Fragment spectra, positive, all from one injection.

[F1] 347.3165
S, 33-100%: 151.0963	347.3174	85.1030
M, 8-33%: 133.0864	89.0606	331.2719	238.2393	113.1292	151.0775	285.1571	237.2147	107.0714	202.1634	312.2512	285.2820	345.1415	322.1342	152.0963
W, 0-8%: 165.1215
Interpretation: Tentative composition C20H43O4+. Possibly formed in the source. Retention time: 403 s.

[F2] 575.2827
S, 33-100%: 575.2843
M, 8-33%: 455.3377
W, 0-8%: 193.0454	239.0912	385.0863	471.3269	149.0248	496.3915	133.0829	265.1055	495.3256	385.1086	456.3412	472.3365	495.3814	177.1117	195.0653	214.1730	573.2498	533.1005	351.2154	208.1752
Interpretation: Mass differences fit SO3 to 495.3256. Retention time: 366 s.

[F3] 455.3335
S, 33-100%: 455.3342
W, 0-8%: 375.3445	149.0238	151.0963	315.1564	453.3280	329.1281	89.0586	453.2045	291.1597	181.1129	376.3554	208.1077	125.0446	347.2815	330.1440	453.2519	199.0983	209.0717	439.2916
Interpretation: Tentative composition C24H48NaO6+. Another ion of the same compound would help confirm this. Retention time: 452 s.

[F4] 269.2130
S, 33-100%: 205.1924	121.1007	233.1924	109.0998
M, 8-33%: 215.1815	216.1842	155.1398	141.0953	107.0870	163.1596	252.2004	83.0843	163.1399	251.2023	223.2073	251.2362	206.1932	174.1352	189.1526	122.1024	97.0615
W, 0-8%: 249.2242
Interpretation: Tentative composition C16H29O3+. This scan alone may not settle the call. Some main peaks are unassigned, so the spectrum may be mixed. Retention time: 361 s.

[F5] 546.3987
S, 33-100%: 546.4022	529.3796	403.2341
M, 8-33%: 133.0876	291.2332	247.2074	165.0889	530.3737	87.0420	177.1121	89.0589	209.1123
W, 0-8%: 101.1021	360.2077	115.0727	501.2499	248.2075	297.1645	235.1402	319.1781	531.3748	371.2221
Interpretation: Tentative composition C29H56NO8+. Retention time: 383 s.

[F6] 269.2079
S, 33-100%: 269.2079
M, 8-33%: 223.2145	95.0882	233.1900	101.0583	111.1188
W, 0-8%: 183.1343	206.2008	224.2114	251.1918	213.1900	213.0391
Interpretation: Tentative composition C14H30NaO3+. Another ion of the same compound would help confirm this. Retention time: 353 s.

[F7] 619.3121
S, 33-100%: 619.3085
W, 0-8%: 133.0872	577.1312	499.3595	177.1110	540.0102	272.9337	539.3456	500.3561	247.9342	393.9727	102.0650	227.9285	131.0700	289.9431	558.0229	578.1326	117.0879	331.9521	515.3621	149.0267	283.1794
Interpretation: Mass differences fit HPO3 to 539.3456. Low-mass fragments fit 102.0650 C3H8N3O+. Retention time: 368 s.

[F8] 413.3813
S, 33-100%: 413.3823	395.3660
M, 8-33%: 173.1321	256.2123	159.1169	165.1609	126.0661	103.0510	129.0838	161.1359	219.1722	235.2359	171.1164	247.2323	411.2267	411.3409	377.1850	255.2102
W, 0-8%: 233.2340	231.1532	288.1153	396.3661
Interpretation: Low-mass fragments fit 173.1321 C13H17+, 171.1164 C13H15+, 159.1169 C12H15+. Retention time: 497 s.

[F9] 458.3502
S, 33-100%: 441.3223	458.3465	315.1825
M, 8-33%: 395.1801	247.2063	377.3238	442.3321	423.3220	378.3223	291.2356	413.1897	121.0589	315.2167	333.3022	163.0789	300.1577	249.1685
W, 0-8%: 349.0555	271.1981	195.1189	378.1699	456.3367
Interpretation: Likely formula C25H44O6 ([M+NH4]+, ion C25H48NO6+). This scan alone may not settle the call. (p = 0.81). Retention time: 387 s.
Peaks: 247.2063 C17H27O+; 249.1685 C12H25O5+; 315.2167 C17H31O5+; 377.3238 C21H45O5+; 378.3223 C20H44NO5+; 441.3223 C25H45O6+; 458.3465 C25H48NO6+ precursor
Ranked candidates for C25H44O6 [M+NH4]+: CCCCCCC(C)(C)c1ccc(OCCOCCOCCOCCOCCO)cc1 (0.34); CCCCCCCCCc1ccc(OCCOCCOCCOCCOCCO)cc1 (0.04); CCCCCC(C)(CC)c1ccc(OCCOCCOCCOCCOCCO)cc1 (0.03); other (0.59)

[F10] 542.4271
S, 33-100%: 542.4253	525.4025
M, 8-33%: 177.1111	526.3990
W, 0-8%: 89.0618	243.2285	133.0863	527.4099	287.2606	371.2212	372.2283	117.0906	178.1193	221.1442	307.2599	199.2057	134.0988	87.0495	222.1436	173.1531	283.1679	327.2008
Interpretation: Likely formula C27H56O9 ([M+NH4]+, ion C27H60NO9+). Class: Organooxygen compounds. This scan alone may not settle the call. (p = 0.89). Retention time: 375 s.
Peaks: 117.0906 C6H13O2+; 133.0863 C6H13O3+; 177.1111 C8H17O4+; 199.2057 C13H27O+; 287.2606 C20H33N+•; 525.4025 C27H57O9+; 542.4253 C27H60NO9+ precursor
Ranked candidates for C27H56O9 [M+NH4]+: CCCCCCCCCCCOCCOCCOCCOCCOCCOCCOCCOCCO (0.38); other (0.62)

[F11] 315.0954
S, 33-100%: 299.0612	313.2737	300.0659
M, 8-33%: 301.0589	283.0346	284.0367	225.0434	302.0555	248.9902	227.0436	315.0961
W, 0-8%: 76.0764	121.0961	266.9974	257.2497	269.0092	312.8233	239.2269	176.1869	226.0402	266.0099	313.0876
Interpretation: Low-mass fragments fit 121.0961 C4H13N2O2+, 76.0764 C3H10NO+. Retention time: 426 s.

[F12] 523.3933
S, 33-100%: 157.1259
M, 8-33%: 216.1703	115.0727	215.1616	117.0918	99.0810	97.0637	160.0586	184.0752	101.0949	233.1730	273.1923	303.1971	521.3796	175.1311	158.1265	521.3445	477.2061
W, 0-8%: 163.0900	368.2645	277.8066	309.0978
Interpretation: Low-mass fragments fit 117.0918 C6H13O2+, 99.0810 C6H11O+. Retention time: 341 s.

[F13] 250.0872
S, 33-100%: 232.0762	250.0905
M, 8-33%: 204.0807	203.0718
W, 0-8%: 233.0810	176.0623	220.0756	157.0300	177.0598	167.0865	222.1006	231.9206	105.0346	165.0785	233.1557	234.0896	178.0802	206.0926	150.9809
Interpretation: [M+H]+ of C16H11NO2; best candidate, uncertain: 2-Cyano-3,3-diphenylacrylic acid, N#CC(C(=O)O)=C(c1ccccc1)c1ccccc1. (p = 0.64). Retention time: 433 s.
Peaks: 105.0346 C7H5O+; 167.0865 C13H11+; 203.0718 C15H9N+•; 204.0807 C15H10N+; 220.0756 C15H10NO+; 232.0762 C16H10NO+
Ranked candidates for C16H11NO2 [M+H]+: 2-Cyano-3,3-diphenylacrylic acid, N#CC(C(=O)O)=C(c1ccccc1)c1ccccc1 (0.64); other (0.36)

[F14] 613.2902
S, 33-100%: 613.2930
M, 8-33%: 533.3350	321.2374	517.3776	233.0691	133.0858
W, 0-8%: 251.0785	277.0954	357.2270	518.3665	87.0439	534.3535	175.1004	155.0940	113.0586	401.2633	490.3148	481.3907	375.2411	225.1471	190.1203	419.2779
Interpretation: Mass differences fit SO3 to 533.3350. Low-mass fragments fit 87.0439 C4H7O2+. Retention time: 370 s.

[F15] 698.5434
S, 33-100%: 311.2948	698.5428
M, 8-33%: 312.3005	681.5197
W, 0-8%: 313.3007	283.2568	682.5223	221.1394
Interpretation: [M+NH4]+ of C36H72O11; a weak lead is CCCCCCCCCCCCCCCCCC(=O)OCCOCCOCCOCCOCCOCCOCCOCCOCCO or something close to it. Class: Fatty Acyls. (p = 0.67). Retention time: 477 s.
Peaks: 311.2948 C20H39O2+; 698.5428 C36H76NO11+ precursor
Ranked candidates for C36H72O11 [M+NH4]+: CCCCCCCCCCCCCCCCCC(=O)OCCOCCOCCOCCOCCOCCOCCOCCOCCO (0.67); other (0.33)

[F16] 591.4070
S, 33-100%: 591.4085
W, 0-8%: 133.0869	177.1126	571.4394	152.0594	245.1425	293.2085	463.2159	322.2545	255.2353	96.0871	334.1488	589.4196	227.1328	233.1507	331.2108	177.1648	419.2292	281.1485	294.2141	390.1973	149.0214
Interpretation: The ion is C29H60NaO10+. Another ion of the same compound would help confirm this. Retention time: 375 s.

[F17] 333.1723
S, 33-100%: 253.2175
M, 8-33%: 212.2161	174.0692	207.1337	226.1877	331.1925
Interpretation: Tentative composition C14H30NaO5S+. This scan alone may not settle the call. Some main peaks are unassigned, so the spectrum may be mixed. Retention time: 343 s.

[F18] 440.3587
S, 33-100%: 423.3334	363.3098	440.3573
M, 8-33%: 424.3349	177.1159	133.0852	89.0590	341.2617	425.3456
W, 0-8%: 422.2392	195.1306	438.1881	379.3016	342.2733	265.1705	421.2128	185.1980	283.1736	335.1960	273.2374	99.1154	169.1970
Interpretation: The ion is C22H50NO7+. Class: Organooxygen compounds. This scan alone may not settle the call. (p = 0.96). Retention time: 357 s.
Peaks: 89.0590 C4H9O2+; 133.0852 C6H13O3+; 177.1159 C11H15NO+•; 283.1736 C12H27O7+; 363.3098 C20H43O5+; 423.3334 C22H47O7+; 440.3573 C22H50NO7+ precursor

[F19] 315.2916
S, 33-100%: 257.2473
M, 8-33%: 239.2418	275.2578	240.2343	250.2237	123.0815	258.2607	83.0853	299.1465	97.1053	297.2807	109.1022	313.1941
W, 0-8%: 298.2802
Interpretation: The ion is C19H39O3+. This scan alone may not settle the call. (p = 0.92). Retention time: 467 s.
Peaks: 83.0853 C6H11+; 109.1022 C8H13+; 123.0815 C8H11O+; 257.2473 C16H33O2+; 275.2578 C16H35O3+; 297.2807 C19H37O2+

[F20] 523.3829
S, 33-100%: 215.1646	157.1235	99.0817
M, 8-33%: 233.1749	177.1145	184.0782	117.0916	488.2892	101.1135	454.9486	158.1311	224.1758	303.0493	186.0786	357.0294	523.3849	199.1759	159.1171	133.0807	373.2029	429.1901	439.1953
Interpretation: Tentative composition C27H55O9+. Retention time: 341 s.

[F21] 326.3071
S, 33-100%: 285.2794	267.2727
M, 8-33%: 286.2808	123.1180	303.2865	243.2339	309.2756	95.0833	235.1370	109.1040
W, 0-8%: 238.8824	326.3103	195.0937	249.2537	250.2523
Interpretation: The ion is C20H40NO2+. This scan alone may not settle the call. (p = 0.95). Retention time: 484 s.
Peaks: 123.1180 C9H15+; 250.2523 C17H32N+; 285.2794 C18H37O2+

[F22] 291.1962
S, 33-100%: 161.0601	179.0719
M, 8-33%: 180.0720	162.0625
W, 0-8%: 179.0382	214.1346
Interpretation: The ion is C18H27O3+. This scan alone may not settle the call. Retention time: 429 s.

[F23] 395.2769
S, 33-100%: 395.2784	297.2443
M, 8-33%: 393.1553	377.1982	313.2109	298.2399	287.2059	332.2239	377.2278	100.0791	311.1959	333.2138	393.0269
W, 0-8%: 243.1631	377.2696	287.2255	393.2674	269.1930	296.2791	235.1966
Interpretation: Tentative composition C21H40NaO5+. Another ion of the same compound would help confirm this. Retention time: 352 s.

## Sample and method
Source: Homo sapiens
Instrument: maXis
Preparation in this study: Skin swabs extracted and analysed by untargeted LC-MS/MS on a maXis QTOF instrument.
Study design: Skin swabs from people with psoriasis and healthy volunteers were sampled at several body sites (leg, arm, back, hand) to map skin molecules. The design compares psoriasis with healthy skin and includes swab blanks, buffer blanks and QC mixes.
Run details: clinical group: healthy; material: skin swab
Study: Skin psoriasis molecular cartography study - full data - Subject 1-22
Keywords: Skin, Psoriasis
MassIVE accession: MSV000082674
